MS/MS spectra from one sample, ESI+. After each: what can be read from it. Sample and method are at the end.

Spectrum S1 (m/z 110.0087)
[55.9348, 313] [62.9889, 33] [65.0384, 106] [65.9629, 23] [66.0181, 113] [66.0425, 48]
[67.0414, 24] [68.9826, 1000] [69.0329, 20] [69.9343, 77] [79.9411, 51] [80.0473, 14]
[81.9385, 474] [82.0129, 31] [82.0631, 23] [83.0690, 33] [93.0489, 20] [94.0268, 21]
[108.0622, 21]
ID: Reads as inorganic or metal-containing ion.

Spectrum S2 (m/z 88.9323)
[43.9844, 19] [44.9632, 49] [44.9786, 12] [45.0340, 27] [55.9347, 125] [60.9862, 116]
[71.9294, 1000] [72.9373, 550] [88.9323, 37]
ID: Reads as inorganic or metal-containing ion.

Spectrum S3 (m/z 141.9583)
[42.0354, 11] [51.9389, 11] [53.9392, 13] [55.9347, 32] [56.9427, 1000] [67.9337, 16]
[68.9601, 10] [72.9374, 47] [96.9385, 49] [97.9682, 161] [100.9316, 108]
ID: Reads as inorganic or metal-containing ion.

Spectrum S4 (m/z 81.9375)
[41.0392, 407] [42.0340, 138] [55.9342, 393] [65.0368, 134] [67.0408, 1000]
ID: No confident match or formula.

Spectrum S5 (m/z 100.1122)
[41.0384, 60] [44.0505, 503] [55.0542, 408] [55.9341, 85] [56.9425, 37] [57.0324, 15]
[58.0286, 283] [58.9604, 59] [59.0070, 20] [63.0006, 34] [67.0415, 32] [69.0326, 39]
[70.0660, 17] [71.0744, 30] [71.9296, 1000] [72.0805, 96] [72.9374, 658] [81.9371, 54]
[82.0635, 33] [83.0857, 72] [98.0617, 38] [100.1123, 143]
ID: Composition C6H14N+; not identified further. Some main peaks are unassigned, so the spectrum may be mixed.

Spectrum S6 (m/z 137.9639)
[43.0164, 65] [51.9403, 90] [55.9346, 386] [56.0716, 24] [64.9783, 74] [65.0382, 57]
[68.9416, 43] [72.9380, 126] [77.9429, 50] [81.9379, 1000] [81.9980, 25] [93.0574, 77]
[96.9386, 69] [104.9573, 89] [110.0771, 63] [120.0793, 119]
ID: Reads as inorganic or metal-containing ion.

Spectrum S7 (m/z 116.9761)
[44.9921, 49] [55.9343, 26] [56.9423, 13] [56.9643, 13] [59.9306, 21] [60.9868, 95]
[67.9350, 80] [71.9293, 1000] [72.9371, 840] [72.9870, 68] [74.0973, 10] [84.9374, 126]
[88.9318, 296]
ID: Reads as inorganic or metal-containing ion.

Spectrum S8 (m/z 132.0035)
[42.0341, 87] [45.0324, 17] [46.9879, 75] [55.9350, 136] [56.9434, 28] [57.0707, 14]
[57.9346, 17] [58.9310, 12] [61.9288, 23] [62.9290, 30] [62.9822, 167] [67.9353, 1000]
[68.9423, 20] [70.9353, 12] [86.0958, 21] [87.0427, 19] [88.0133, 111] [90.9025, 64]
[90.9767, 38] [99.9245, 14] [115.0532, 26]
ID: Reads as inorganic or metal-containing ion.

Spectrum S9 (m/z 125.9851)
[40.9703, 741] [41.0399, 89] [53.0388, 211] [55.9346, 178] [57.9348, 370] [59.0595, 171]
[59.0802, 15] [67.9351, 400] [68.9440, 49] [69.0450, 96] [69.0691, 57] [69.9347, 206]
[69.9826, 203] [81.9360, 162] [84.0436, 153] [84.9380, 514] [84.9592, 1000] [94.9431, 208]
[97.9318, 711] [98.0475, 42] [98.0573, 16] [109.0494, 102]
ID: Reads as inorganic or metal-containing ion.

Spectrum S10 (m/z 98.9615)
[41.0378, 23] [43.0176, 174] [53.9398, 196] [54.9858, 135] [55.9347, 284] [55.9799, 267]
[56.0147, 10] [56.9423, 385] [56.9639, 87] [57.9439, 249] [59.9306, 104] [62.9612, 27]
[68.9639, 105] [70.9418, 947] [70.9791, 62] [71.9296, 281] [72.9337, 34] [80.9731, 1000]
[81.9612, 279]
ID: Reads as inorganic or metal-containing ion.

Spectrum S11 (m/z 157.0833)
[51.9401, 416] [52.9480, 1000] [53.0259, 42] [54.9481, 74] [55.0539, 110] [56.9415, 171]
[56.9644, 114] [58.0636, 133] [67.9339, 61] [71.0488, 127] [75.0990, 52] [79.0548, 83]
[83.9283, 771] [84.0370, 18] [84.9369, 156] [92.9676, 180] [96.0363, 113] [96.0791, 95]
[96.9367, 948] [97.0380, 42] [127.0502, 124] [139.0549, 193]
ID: Reads as inorganic or metal-containing ion.

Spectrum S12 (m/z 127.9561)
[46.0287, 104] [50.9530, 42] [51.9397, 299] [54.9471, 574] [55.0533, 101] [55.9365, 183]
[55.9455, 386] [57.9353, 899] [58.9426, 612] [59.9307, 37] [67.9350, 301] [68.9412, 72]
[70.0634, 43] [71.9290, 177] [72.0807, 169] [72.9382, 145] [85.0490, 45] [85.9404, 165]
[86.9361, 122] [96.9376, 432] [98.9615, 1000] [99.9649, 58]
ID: Reads as inorganic or metal-containing ion.

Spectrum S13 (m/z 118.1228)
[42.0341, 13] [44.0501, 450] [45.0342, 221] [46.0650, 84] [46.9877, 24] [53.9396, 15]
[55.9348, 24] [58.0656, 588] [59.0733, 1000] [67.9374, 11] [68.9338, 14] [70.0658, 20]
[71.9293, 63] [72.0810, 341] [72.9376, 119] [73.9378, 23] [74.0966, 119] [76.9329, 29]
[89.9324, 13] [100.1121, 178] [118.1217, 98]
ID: Likely N,N-Diethylethanolamine, CCN(CC)CCO (C6H15NO, [M+H]+). Likely class: Organonitrogen compounds.
Fragment ions: 44.0501 = C2H6N+ loss of C4H10O; 45.0342 = C2H5O+ loss of C4H11N; 46.0650 = C2H8N+ loss of C4H8O; 58.0656 = C3H8N+ loss of C3H8O; 72.0810 = C4H10N+ loss of C2H6O; 74.0966 = C4H12N+ loss of C2H4O; 100.1121 = C6H14N+ loss of H2O; 118.1217 = C6H16NO+ precursor
Chance of each structure for C6H15NO [M+H]+: 0.80 N,N-Diethylethanolamine, CCN(CC)CCO; 0.20 not listed

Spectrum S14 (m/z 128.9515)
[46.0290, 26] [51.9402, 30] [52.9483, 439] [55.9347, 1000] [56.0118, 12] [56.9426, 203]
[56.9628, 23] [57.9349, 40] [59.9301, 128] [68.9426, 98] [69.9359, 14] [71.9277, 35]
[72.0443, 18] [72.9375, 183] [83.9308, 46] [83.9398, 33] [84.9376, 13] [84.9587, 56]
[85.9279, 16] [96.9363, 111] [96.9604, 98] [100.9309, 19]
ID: Reads as inorganic or metal-containing ion.

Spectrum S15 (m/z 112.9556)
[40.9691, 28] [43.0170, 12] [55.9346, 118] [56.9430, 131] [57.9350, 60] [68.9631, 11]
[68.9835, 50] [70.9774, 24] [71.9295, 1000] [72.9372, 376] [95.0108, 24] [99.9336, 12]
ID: Reads as inorganic or metal-containing ion.

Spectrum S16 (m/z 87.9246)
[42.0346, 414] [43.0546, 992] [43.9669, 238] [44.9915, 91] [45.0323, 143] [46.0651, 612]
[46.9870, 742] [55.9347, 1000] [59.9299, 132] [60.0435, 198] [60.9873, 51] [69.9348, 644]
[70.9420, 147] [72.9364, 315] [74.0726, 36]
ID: Reads as inorganic or metal-containing ion.

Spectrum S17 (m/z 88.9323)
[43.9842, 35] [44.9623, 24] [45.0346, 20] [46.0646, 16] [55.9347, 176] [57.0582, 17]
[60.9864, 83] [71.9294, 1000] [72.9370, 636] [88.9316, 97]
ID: Reads as inorganic or metal-containing ion.

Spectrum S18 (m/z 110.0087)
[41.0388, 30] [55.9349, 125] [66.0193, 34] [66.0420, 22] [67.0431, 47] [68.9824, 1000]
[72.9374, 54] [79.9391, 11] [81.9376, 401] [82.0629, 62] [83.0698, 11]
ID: Reads as inorganic or metal-containing ion.

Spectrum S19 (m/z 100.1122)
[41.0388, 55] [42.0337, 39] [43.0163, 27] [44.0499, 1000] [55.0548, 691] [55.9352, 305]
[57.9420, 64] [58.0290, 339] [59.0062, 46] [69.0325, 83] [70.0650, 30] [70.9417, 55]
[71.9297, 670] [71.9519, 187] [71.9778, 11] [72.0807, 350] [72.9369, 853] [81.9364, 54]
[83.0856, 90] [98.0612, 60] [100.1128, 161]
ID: Likely formula C6H13N ([M+H]+, ion C6H14N+).

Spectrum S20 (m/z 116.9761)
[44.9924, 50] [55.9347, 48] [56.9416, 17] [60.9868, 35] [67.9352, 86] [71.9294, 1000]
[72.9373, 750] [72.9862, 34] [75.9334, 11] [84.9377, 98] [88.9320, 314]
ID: Reads as inorganic or metal-containing ion.

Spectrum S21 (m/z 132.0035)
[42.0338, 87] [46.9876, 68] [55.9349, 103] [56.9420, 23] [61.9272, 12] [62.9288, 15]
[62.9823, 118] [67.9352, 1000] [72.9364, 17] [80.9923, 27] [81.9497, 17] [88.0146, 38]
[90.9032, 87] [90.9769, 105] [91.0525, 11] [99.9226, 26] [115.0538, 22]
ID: Reads as inorganic or metal-containing ion.

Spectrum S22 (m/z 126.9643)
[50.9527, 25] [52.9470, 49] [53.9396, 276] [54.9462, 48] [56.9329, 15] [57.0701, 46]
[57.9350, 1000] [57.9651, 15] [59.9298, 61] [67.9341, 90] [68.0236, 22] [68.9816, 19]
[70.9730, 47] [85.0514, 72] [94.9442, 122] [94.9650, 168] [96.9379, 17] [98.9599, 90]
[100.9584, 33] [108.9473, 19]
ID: Reads as inorganic or metal-containing ion.

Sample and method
Source: Homo sapiens
Mass spectrometer: 6545 Q-TOF LC/MS
Study: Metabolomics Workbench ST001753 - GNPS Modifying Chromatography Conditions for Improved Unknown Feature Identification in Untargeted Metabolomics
Tags: GNPS
Repository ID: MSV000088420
